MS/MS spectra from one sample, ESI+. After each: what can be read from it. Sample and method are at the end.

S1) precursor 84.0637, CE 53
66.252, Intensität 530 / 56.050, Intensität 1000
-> Composition C4H7N2+; not identified further. The selected precursor is its M+1 isotope peak. (p = 0.98) The spectrum may be mixed. RT = 4 s

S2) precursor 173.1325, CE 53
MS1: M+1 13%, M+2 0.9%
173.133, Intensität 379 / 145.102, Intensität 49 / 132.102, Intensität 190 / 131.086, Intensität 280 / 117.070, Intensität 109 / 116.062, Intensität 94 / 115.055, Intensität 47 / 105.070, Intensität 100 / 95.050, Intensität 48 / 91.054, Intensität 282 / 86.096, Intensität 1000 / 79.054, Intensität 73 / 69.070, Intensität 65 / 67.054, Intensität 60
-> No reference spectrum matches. No confident formula. Mass differences fit C3H6 to 131.086, C4H8 to 117.070. RT = 56 s

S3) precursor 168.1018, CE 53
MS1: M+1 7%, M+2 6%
168.102, Intensität 506 precursor / 140.082, Intensität 307 / 136.919, Intensität 154 / 126.091, Intensität 164 C7H12NO+ (C2H2O lost) / 110.060, Intensität 1000 C6H8NO+ (C3H6O lost) / 108.081, Intensität 168 C7H10N+ (C2H4O2 lost) / 97.875, Intensität 142 / 92.005, Intensität 271 / 89.060, Intensität 299 / 69.045, Intensität 146 / 59.060, Intensität 126 / 52.933, Intensität 117
-> Best ion formula, uncertain: C9H14NO2+. (p = 0.85). RT = 83 s.
Candidates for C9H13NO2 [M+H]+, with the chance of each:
1-(4-hydroxy-2,6-dimethyl-5,6-dihydropyridin-3-yl)ethanone, CC(=O)C1=C(O)CC(C)N=C1C: 8%
CC(=O)c1oc(C(C)C)nc1C (in silico): 4%
none of these: 88%

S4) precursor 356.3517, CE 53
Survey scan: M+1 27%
356.351, Intensität 1000 precursor / 281.752, Intensität 151 / 195.158, Intensität 140 / 136.911, Intensität 151 / 101.920, Intensität 120 / 90.092, Intensität 185 C4H12NO+ / 72.081, Intensität 856 C4H10N+ / 70.066, Intensität 166 C4H8N+ / 51.068, Intensität 111
-> Likely formula C22H45NO2 ([M+H]+, ion C22H46NO2+). A better scan would help confirm this. (p = 0.84). RT = 139 s.
Candidates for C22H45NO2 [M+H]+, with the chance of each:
2-(dimethylamino)ethyl octadecanoate, CCCCCCCCCCCCCCCCCC(=O)OCCN(C)C: 19%
none of these: 81%

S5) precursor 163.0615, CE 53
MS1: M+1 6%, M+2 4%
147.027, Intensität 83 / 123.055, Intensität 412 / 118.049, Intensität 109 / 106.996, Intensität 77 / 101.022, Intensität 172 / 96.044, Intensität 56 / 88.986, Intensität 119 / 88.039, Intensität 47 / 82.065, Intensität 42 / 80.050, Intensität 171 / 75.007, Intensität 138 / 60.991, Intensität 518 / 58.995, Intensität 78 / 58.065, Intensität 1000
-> Composition C6H12NO2S+; not identified further. The selected precursor is its M+1 isotope peak. RT = 171 s

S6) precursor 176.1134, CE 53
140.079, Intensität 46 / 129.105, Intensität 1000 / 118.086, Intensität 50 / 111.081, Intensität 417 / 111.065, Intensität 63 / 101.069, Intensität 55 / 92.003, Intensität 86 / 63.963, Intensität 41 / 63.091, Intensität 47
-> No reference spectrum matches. No confident formula. RT = 544 s

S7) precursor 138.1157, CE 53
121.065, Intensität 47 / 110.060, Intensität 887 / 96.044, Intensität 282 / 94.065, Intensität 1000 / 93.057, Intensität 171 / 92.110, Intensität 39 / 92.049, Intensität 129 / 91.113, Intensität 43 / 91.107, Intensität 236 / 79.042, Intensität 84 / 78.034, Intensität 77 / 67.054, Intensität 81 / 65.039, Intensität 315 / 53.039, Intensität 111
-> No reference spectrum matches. No confident formula. The spectrum may be mixed. RT = 611 s

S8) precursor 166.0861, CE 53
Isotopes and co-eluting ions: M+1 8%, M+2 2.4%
166.086, Intensität 32 precursor / 131.049, Intensität 20 / 125.076, Intensität 258 / 120.081, Intensität 1000 C8H10N+ (CH2O2 lost) / 107.065, Intensität 190 / 105.045, Intensität 35 / 103.054, Intensität 425 C8H7+ (CH5NO2 lost) / 95.049, Intensität 100 C6H7O+ (C3H5NO lost) / 93.070, Intensität 44 C7H9+ (C2H3NO2 lost) / 91.054, Intensität 73 C7H7+ (C2H5NO2 lost) / 79.054, Intensität 48 C6H7+ (C3H5NO2 lost) / 78.067, Intensität 544 / 60.057, Intensität 432 / 53.039, Intensität 25
-> [M+H]+ of C9H11NO2; best candidate, uncertain: Phenylalanine, NC(Cc1ccccc1)C(=O)O. (p = 0.52). RT = 677 s.
Candidates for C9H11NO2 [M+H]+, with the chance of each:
Phenylalanine, NC(Cc1ccccc1)C(=O)O: 52%
none of these: 48%

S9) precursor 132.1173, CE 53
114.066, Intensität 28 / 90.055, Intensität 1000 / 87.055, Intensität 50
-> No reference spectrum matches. No confident formula. The spectrum may be mixed. RT = 677 s

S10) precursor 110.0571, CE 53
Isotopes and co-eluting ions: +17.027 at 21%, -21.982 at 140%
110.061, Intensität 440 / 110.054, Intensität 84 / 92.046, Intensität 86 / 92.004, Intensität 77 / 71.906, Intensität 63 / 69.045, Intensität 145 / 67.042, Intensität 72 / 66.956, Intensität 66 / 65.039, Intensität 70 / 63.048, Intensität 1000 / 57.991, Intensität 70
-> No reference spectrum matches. No confident formula. RT = 774 s

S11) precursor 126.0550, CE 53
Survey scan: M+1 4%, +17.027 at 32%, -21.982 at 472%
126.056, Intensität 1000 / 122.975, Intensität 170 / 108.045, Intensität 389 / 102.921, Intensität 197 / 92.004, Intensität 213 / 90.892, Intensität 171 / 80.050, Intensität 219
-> Composition C6H8NO2+; not identified further. RT = 858 s

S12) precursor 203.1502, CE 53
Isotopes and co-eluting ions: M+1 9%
203.151, Intensität 584 precursor / 158.129, Intensität 140 C7H16N3O+ (CH3NO lost) / 158.092, Intensität 39 / 116.071, Intensität 209 C5H10NO2+ (C3H9N3 lost) / 88.087, Intensität 199 C3H10N3+ / 72.081, Intensität 38 / 71.061, Intensität 299 C3H7N2+ / 70.065, Intensität 1000 C4H8N+
-> Tentatively Symmetric dimethylarginine, CN=C(NC)NCCCC(N)C(=O)O or a related isomer (C8H18N4O2, [M+H]+). Class: Carboxylic acids and derivatives. (p = 0.64). RT = 896 s.
Candidates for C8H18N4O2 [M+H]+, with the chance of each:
Symmetric dimethylarginine, CN=C(NC)NCCCC(N)C(=O)O: 44%
C[N+](C)=C(N)NCCCC(N)C(=O)[O-]: 5%
none of these: 51%

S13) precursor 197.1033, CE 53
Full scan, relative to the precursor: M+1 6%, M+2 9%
180.078, Intensität 149 C8H10N3O2+ (NH3 lost) / 156.073, Intensität 132 / 152.082, Intensität 305 C7H10N3O+ (CH3NO lost) / 138.049, Intensität 136 / 110.071, Intensität 1000 C5H8N3+ (C3H5NO2 lost) / 109.063, Intensität 170 C5H7N3+• / 95.061, Intensität 900 C5H7N2+ / 93.045, Intensität 234 C5H5N2+ / 83.061, Intensität 374 C4H7N2+ / 72.937, Intensität 133 / 68.050, Intensität 172 C4H6N+ / 63.018, Intensität 387 / 60.057, Intensität 255 / 56.050, Intensität 121 C3H6N+
-> Likely formula C8H12N4O2 ([M+H]+, ion C8H13N4O2+). Class: Carboxylic acids and derivatives. (p = 0.87). RT = 913 s.
Candidates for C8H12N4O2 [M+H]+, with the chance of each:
2-acetamido-3-(1H-imidazol-5-yl)propanamide, CC(=O)NC(Cc1cnc[nH]1)C(N)=O: 30%
N-acetyl-2-amino-3-(1H-imidazol-5-yl)propanamide, CC(=O)NC(=O)C(N)Cc1cnc[nH]1: 30%
none of these: 40%

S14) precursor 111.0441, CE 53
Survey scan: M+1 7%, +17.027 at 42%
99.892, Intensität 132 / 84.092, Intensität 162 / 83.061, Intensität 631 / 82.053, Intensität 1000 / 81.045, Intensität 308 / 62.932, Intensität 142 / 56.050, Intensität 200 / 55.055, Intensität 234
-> Composition C6H7O2+; not identified further. A better scan would help confirm this. Some main peaks are unassigned, so the spectrum may be mixed. RT = 925 s

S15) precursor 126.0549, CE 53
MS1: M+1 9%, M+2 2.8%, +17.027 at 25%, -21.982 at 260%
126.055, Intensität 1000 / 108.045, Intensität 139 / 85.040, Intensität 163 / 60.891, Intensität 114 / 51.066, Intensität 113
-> Best ion formula, uncertain: C6H8NO2+. RT = 964 s

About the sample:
Acquired on: Thermo Q Exactive Orbitrap
Run type: pooled QC
This injection: treatment group: Quality Control; chromatography: HILIC; Merck SeQuant ZIC-HILIC (150 x 2.1 mm, 5 µm); material: Duodenum; sample source: Quality Control
Study: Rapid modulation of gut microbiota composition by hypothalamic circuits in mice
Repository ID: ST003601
